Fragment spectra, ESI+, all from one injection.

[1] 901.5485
605.239	100	C35H33N4O6+
623.248	36	C35H35N4O7+
573.218	29
606.246	28	C37H36NO7+
545.220	26	C33H29N4O4+
624.254	15
574.224	12
901.553	9	precursor
607.249	9
625.249	7
Interpretation: Ion C55H73N4O7+, likely [M+H]+ of C55H72N4O7; structure open. (p = 0.81). RT 705 s.
Chance of each structure for C55H72N4O7 [M+H]+: C=Cc1c(C)c2cc3nc(c4c5[nH]c(cc6nc(cc1[nH]2)C(C=O)=C6CC)c(C)c5C(=O)C4(O)C(=O)OC)C(CCC(=O)OCC=C(C)CCCC(C)CCCC(C)CCCC(C)C)C3C: 0.32; not listed: 0.68

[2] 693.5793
437.339	100	C30H45O2+
438.342	37
439.347	11
Interpretation: Tentative composition C46H77O4+. This scan alone may not settle the call. (p = 0.76). RT 716 s.

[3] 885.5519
607.254	100	C35H35N4O6+
547.233	61	C33H31N4O4+
608.256	33
885.553	25	precursor
548.236	22
609.255	8
606.251	8
549.241	6
Interpretation: Ion C55H73N4O6+, likely [M+H]+ of C55H72N4O6; structure open. (p = 0.89). RT 723 s.
Chance of each structure for C55H72N4O6 [M+H]+: C=CC1=C(C)C2=NC1=CC1=NC(=C(CC)C1=CO)C=c1[nH]c3c(c1C)C(=O)C(C(=O)OC)C=3C1=NC(=C2)C(C)C1CCC(=O)OCC=C(C)CCCC(C)CCCC(C)CCCC(C)C: 0.30; C=CC1=C(C)C2=NC1=CC1=NC(=CC3=NC4=C(C5=NC(=C2)C(C)C5CCC(=O)OCC=C(C)CCCC(C)CCCC(C)CCCC(C)C)C(O)(C(=O)OC)C(=O)C4=C3C)C(CC)=C1C: 0.07; C=CC1=C2C=C3N=C(C=c4[nH]c5c(c4C)C(=O)C(C(=O)OC)C=5C4=NC(=CC(=N2)C1=CO)C(C)C4CCC(=O)OCC=C(C)CCCC(C)CCCC(C)CCCC(C)C)C(CC)=C3C: 0.04; not listed: 0.59

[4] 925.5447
799.546	100
521.256	55
800.551	50	C54H71N3NaO+
603.261	33	C36H35N4O5+
571.228	31	C30H34N3NaO7+•
647.252	30
515.236	29	C37H32NaO+
925.543	28	precursor
499.249	26
543.241	26	C34H31N4O3+
Interpretation: Tentative composition C55H74N4NaO7+. (p = 0.78). RT 727 s.

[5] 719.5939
701.582	100	C46H78NaO3+
719.595	47	precursor
702.581	42
703.584	17
717.575	14
623.500	13
469.422	11
141.158	8
601.514	8	C37H70NaO4+
109.105	7
Interpretation: Ion C46H80NaO4+, likely [M+Na]+ of C46H80O4; structure open. This scan alone may not settle the call. (p = 0.74). RT 728 s.

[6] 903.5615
625.265	100	C35H37N4O7+
903.561	56	precursor
538.257	41
565.244	38	C33H33N4O5+
626.269	37
537.251	23	C32H33N4O4+
607.254	21	C35H35N4O6+
885.549	16	C55H73N4O6+
566.250	15
503.244	14
Interpretation: Tentative composition C55H75N4O7+. The call may need more than this one scan. (p = 0.67). RT 730 s.
Chance of each structure for C55H74N4O7 [M+H]+: C=Cc1c(C)c2cc3nc(c4c5nc(cc6[nH]c(cc1[nH]2)c(C)c6CC)C(C)=C5C(=O)OC4(O)C(=O)OC)C(CCC(=O)OCC=C(C)CCCC(C)CCCC(C)CCCC(C)C)C3C: 0.11; not listed: 0.89

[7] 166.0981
124.087	100	C6H10N3+
148.090	20
139.123	17
125.089	11
149.083	9
136.082	7
135.092	7
138.107	6
98.096	6	C6H12N+
147.064	6
Interpretation: Tentative composition C8H12N3O+. This scan alone may not settle the call. (p = 0.67). RT 733 s.

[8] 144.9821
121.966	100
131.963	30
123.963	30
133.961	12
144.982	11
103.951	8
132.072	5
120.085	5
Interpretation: Reads as inorganic or metal-containing ion. (p = 0.80). RT 734 s.

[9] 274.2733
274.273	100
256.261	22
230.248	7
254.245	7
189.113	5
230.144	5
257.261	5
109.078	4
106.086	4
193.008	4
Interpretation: Tentative composition C16H36NO2+. RT 737 s.

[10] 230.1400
230.141	100	precursor
124.087	29	C6H10N3+
107.061	24	C6H7N2+
148.087	22	C8H10N3+
149.082	19	C7H9N4+
189.115	10
147.093	7
172.085	6
190.112	6
187.096	3
Interpretation: Composition C12H16N5+; not identified further. Likely class: Diazines. This scan alone may not settle the call. (p = 0.98). RT 740 s.

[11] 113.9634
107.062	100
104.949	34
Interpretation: Reads as inorganic or metal-containing ion. This scan alone may not settle the call. (p = 0.76). RT 747 s.

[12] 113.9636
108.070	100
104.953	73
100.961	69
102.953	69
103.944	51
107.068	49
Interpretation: Reads as inorganic or metal-containing ion. This scan alone may not settle the call. (p = 0.73). RT 749 s.

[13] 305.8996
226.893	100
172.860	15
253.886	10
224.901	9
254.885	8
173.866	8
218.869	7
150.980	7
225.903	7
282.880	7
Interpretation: Reads as inorganic or metal-containing ion. (p = 0.65). RT 751 s.

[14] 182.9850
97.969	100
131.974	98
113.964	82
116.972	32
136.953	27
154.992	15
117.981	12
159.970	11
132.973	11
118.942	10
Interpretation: Reads as inorganic or metal-containing ion. (p = 0.80). RT 752 s.

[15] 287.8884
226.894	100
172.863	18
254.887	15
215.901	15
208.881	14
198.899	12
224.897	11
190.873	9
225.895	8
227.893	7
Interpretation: Reads as inorganic or metal-containing ion. (p = 0.80). RT 753 s.

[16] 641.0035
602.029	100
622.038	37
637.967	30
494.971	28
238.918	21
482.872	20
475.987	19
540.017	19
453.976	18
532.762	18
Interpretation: Reads as inorganic or metal-containing ion. (p = 0.65). RT 767 s.

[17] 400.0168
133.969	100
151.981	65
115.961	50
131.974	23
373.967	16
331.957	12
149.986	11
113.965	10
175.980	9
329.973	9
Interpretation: Reads as inorganic or metal-containing ion. (p = 0.80). RT 776 s.

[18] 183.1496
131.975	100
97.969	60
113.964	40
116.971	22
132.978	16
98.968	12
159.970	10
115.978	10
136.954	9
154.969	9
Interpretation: Reads as inorganic or metal-containing ion. (p = 0.80). RT 780 s.

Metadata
Sample origin: Atta texana
Instrument: maXis
Extract: dichloromethane-methanol (2:1)
Setting: fungus garden layer D
Material: fungus garden
Method: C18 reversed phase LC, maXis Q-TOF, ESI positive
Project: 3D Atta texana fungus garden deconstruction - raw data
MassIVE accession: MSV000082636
